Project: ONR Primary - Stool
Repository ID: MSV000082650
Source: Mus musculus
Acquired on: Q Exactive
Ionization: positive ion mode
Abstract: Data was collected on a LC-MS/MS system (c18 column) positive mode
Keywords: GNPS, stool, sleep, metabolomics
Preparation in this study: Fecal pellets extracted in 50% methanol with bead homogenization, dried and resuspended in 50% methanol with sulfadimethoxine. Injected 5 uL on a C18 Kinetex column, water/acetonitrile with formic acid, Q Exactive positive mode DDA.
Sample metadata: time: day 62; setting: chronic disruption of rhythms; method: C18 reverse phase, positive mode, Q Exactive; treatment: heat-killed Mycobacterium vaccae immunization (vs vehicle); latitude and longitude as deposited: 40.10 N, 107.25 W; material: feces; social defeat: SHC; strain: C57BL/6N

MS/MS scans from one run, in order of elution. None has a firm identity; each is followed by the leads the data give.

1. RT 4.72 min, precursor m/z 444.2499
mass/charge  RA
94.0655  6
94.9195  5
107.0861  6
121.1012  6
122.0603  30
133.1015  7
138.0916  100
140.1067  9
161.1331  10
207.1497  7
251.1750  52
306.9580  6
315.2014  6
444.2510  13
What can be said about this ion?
Candidate ion formulas, none certain: C24H34N3O5+ (82% of fragment height). If right, neutral C24H33N3O5, [M+H]+. If C24H34N3O5+: assigned ions: 251.1750 C14H23N2O2+, 207.1497 C12H19N2O+, 161.1331 C12H17+, 140.1067 C8H14NO+, 138.0916 C8H12NO+, 133.1015 C10H13+, 122.0603 C7H8NO+, 121.1012 C9H13+, 107.0861 C8H11+, 94.0655 C6H8N+.

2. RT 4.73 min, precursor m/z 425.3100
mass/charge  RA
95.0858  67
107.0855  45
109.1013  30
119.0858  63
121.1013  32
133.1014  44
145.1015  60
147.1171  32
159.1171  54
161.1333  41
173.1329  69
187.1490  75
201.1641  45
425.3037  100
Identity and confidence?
Small ions: 173.1329 C13H17+, 161.1333 C12H17+, 159.1171 C12H15+, 147.1171 C11H15+, 145.1015 C11H13+, 133.1014 C10H13+, 121.1013 C9H13+, 119.0858 C9H11+, 109.1013 C8H13+, 107.0855 C8H11+, 95.0858 C7H11+. Candidate ion formulas, none certain: C21H45O8+ (100% of fragment height).

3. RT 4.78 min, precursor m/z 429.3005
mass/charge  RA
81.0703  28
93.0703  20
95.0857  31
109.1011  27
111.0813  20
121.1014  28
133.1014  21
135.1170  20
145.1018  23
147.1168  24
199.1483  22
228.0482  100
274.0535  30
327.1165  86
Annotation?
The ion is C27H41O4+. (p = 0.97).
Peaks:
81.0703 C6H9+
93.0703 C7H9+
95.0857 C7H11+
109.1011 C8H13+
111.0813 C7H11O+
121.1014 C9H13+
133.1014 C10H13+
135.1170 C10H15+
145.1018 C11H13+
147.1168 C11H15+
199.1483 C15H19+

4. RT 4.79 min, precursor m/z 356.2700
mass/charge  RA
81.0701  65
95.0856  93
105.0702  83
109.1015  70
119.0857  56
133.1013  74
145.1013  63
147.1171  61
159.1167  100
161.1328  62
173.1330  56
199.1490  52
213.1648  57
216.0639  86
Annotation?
Small ions: 173.1330 C13H17+, 161.1328 C12H17+, 159.1167 C12H15+, 147.1171 C11H15+, 145.1013 C11H13+, 133.1013 C10H13+, 119.0857 C9H11+, 109.1015 C8H13+, 105.0702 C8H9+, 95.0856 C7H11+, 81.0701 C6H9+.

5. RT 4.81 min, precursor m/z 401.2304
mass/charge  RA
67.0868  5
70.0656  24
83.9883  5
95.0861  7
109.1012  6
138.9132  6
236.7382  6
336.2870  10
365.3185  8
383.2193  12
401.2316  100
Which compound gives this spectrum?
Losses from the precursor: H2O to 383.2193. Small ions: 109.1012 C8H13+, 95.0861 C7H11+, 70.0656 C4H8N+. Often a marker: 70.0656 (proline immonium); isomers are possible.

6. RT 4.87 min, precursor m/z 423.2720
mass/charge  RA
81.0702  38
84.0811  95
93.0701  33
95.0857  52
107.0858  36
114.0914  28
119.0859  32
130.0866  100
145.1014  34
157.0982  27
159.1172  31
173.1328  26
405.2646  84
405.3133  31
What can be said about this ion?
Small ions: 173.1328 C13H17+, 159.1172 C12H15+, 145.1014 C11H13+, 130.0866 C6H12NO2+, 119.0859 C9H11+, 114.0914 C6H12NO+, 107.0858 C8H11+, 95.0857 C7H11+, 93.0701 C7H9+, 84.0811 C5H10N+, 81.0702 C6H9+. Often a marker: 84.0811 (lysine or pipecolate immonium); isomers are possible.

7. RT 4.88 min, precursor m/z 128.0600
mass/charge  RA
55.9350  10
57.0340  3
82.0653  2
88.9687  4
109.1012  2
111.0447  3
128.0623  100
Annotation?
Small ions: 82.0653 C5H8N+, 57.0340 C3H5O+.

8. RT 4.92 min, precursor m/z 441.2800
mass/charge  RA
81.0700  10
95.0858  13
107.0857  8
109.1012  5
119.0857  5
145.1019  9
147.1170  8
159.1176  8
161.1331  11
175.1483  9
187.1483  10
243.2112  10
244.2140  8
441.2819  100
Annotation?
Small ions: 161.1331 C12H17+, 159.1176 C12H15+, 147.1170 C11H15+, 145.1019 C11H13+, 119.0857 C9H11+, 109.1012 C8H13+, 107.0857 C8H11+, 95.0858 C7H11+, 81.0700 C6H9+.

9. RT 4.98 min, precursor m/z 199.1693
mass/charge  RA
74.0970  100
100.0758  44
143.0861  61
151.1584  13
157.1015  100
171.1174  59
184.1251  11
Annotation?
The ion is C12H23O2+. This scan alone may not settle the call.

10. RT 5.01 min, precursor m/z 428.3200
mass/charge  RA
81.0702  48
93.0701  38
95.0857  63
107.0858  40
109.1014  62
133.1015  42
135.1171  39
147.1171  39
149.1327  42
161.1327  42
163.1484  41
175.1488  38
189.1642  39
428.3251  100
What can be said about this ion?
Small ions: 163.1484 C12H19+, 161.1327 C12H17+, 149.1327 C11H17+, 147.1171 C11H15+, 135.1171 C10H15+, 133.1015 C10H13+, 109.1014 C8H13+, 107.0858 C8H11+, 95.0857 C7H11+, 93.0701 C7H9+, 81.0702 C6H9+. Candidate ion formulas, none certain: C24H46NO3S+ (87% of fragment height).

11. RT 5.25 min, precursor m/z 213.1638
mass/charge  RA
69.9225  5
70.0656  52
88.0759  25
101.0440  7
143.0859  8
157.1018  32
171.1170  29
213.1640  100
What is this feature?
Losses from the precursor: C3H6 to 171.1170, C4H8 to 157.1018. Small ions: 171.1170 C13H15+, 157.1018 C12H13+, 143.0859 C11H11+.

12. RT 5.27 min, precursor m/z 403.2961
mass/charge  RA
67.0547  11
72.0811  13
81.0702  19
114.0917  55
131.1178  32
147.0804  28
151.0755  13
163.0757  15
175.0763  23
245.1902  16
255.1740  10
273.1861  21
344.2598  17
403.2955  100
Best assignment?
Tentative composition C24H39N2O3+. (p = 0.52).
Peaks:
67.0547 C5H7+
72.0811 C4H10N+
81.0702 C6H9+
114.0917 C6H12NO+
131.1178 C6H15N2O+
147.0804 C10H11O+
151.0755 C9H11O2+
163.0757 C10H11O2+
175.0763 C11H11O2+
245.1902 C17H25O+
255.1740 C18H23O+
273.1861 C18H25O2+
344.2598 C22H34NO2+
403.2955 C24H39N2O3+ (precursor)

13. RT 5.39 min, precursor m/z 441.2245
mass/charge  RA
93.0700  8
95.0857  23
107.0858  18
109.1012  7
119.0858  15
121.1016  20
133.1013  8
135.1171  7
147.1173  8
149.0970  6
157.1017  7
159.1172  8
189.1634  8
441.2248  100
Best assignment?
Candidate ion formulas, none certain: C19H38O9P+ (88% of fragment height). If right, neutral C19H37O9P, [M+H]+. If C19H38O9P+: peaks explained: 189.1634 C14H21+, 159.1172 C12H15+, 157.1017 C12H13+, 149.0970 C10H13O+, 147.1173 C11H15+, 135.1171 C10H15+, 133.1013 C10H13+, 121.1016 C9H13+, 119.0858 C9H11+, 109.1012 C8H13+, 107.0858 C8H11+, 95.0857 C7H11+, 93.0700 C7H9+.

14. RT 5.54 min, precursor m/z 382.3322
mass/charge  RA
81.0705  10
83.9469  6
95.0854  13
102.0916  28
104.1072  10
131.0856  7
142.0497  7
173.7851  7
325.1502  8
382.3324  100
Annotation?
Tentative composition C23H44NO3+. (p = 0.77).
Peaks:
81.0705 C6H9+
95.0854 C7H11+
102.0916 C5H12NO+
104.1072 C5H14NO+
131.0856 C10H11+
142.0497 C6H8NO3+
382.3324 C23H44NO3+ (precursor)

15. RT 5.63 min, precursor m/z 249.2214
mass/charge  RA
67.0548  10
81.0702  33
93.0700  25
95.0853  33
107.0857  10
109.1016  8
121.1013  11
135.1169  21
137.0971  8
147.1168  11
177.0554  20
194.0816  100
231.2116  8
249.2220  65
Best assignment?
The ion is C17H29O+. (p = 1.00).
Peaks:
67.0548 C5H7+
81.0702 C6H9+
93.0700 C7H9+
95.0853 C7H11+
107.0857 C8H11+
109.1016 C8H13+
121.1013 C9H13+
135.1169 C10H15+
137.0971 C9H13O+
147.1168 C11H15+
231.2116 C17H27+
249.2220 C17H29O+ (precursor)
